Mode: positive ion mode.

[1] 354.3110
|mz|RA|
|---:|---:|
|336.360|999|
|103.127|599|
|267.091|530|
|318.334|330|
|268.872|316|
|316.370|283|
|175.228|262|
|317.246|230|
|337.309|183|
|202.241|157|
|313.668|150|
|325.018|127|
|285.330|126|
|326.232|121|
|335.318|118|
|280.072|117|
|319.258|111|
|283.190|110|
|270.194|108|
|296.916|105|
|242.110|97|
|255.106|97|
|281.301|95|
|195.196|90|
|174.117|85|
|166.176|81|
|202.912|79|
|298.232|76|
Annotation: Reads as siloxane background ion. A better scan would help confirm this. Estimated probability 0.93. tR 315 s.

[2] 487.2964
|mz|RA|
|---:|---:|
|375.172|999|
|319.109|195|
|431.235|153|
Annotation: Precursor loses C4H8 to 431.235. [M+H]+ of C29H43O4P; best candidate, uncertain: CC(C)(C)c1cc2c(c(C(C)(C)C)c1)OP(=O)(O)Oc1c(cc(C(C)(C)C)cc1C(C)(C)C)C2. Class: Organic phosphoric acids and derivatives. Estimated probability 0.54. tR 339 s.
Ranked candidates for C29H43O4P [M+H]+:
54% CC(C)(C)c1cc2c(c(C(C)(C)C)c1)OP(=O)(O)Oc1c(cc(C(C)(C)C)cc1C(C)(C)C)C2
4% CC(C)(C)c1ccc2c(C(C)(C)C)c1Cc1c(C(C)(C)C)ccc(c1C(C)(C)C)OP(=O)(O)O2
4% COP1(=O)Oc2c(cc(C(C)(C)C)cc2C(C)(C)C)-c2cc(C(C)(C)C)cc(C(C)(C)C)c2O1
4% CC(C)(C)c1cc2c(c(C(C)(C)C)c1)Cc1c(cc(C(C)(C)C)cc1C(C)(C)C)OP(=O)(O)O2
34% none of these

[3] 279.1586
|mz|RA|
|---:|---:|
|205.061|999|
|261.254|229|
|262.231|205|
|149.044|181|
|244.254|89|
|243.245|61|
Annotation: The ion is C16H23O4+. A better scan would help confirm this. Some main peaks are unassigned, so the spectrum may be mixed. tR 326 s.

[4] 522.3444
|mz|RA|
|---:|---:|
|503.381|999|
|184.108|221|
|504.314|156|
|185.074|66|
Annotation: Ion formula probably C26H51NO7P+. The selected precursor is its M+2 isotope peak. tR 406 s.

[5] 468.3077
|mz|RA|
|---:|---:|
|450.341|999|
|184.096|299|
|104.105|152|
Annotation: Ion formula probably C22H47NO7P+. Some main peaks are unassigned, so the spectrum may be mixed. tR 366 s.

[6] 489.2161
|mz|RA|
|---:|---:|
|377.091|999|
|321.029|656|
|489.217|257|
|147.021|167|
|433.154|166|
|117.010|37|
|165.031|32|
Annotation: Precursor loses C4H8 to 433.154. Candidate ion formulas, none certain: C23H39O7P2+ 0.34. tR 439 s.

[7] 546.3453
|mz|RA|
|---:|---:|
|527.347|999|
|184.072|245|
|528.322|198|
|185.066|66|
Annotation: Ion formula probably C28H51NO7P+. The selected precursor is its M+2 isotope peak. tR 402 s.

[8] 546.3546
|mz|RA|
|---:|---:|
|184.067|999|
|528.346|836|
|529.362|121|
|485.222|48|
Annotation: Precursor loses H2O to 528.346. Ion formula probably C28H53NO7P+. Some main peaks are unassigned, so the spectrum may be mixed. tR 417 s.

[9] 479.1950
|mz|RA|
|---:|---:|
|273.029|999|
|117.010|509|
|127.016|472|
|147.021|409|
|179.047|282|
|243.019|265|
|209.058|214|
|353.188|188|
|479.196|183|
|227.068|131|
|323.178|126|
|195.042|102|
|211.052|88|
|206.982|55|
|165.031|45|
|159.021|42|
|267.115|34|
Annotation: Ion C21H37O8P2+, likely [M+H]+ of C21H36O8P2; structure open. Estimated probability 0.81. tR 390 s.
Ranked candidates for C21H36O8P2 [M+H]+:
13% COP(=O)(OC)OCC1(CO)COP(Oc2ccc(C(C)(C)C)cc2C(C)(C)C)OC1 (in silico)
87% none of these

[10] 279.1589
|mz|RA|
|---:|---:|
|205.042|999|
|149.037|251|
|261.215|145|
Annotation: The ion is C16H23O4+. A better scan would help confirm this. Some main peaks are unassigned, so the spectrum may be mixed. tR 351 s.

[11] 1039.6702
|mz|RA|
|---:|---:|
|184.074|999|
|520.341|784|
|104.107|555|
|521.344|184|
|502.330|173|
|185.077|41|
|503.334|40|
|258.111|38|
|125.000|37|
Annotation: Ion formula probably C52H101N2O14P2+. Class: Glycerophospholipids. Estimated probability 0.84. tR 406 s.

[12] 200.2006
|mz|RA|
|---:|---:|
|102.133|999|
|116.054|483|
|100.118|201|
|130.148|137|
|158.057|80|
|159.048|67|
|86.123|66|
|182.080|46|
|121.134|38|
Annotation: Ion formula probably C12H26NO+. Some main peaks are unassigned, so the spectrum may be mixed. tR 363 s.

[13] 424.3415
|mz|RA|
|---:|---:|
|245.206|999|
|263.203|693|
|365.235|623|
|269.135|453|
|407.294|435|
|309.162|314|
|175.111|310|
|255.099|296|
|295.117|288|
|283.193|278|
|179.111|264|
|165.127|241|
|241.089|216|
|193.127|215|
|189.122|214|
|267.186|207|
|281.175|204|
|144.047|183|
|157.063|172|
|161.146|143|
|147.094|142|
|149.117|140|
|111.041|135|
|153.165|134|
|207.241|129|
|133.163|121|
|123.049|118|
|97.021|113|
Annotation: Ion formula probably C25H46NO4+. tR 393 s.

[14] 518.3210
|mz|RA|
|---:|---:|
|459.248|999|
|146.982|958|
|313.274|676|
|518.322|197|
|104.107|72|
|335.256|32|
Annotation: Precursor loses C3H9N to 459.248. A weak lead: LPC 16:0, C24H50NO7P, [M+Na]+. Estimated probability 0.64. tR 434 s.

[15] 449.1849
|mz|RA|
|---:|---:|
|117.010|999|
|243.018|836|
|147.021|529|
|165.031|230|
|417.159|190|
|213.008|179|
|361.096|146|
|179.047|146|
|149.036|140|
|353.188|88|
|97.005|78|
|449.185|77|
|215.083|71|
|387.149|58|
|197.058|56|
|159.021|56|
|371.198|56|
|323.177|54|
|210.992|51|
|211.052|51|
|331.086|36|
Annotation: Precursor loses CH4O to 417.159. Ion formula probably C20H35O7P2+. Estimated probability 0.58. tR 383 s.

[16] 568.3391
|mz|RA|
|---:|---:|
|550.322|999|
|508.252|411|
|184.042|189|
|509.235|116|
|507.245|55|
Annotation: The ion is C30H51NO7P+. A better scan would help confirm this. tR 396 s.

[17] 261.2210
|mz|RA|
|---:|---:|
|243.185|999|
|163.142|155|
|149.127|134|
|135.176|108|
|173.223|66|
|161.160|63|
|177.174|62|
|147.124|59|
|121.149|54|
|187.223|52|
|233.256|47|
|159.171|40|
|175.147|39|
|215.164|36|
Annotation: Ion formula probably C18H29O+. Another ion of the same compound would help confirm this. Some main peaks are unassigned, so the spectrum may be mixed. tR 442 s.

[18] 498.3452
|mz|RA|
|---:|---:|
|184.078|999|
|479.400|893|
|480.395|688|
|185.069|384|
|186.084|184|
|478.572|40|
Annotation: Ion formula probably C24H51NO7P+. The selected precursor is its M+2 isotope peak. tR 431 s.

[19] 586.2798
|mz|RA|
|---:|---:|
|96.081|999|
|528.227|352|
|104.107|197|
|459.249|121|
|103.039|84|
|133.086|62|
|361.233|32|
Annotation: By mass alone: 133.086 C6H13O3+, 104.107 C5H14NO+, 103.039 C4H7O3+, 96.081 C6H10N+. tR 440 s.

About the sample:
Organism: Homo sapiens
Study design: Plasma lipidomics of two patient cohorts sampled before and one hour after an intervention: exercise treadmill testing or a planned myocardial infarction. Each patient serves as their own control.
Preparation in this study: Modified Folch chloroform/methanol extraction of 25 µL plasma; reversed-phase CSH C18 LC with positive ESI on an LTQ Orbitrap Velos; Agilent 6560 IM-QTOF also used.
Extract: modified Folch chloroform/methanol
Method: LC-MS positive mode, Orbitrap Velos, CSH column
Material: plasma
Data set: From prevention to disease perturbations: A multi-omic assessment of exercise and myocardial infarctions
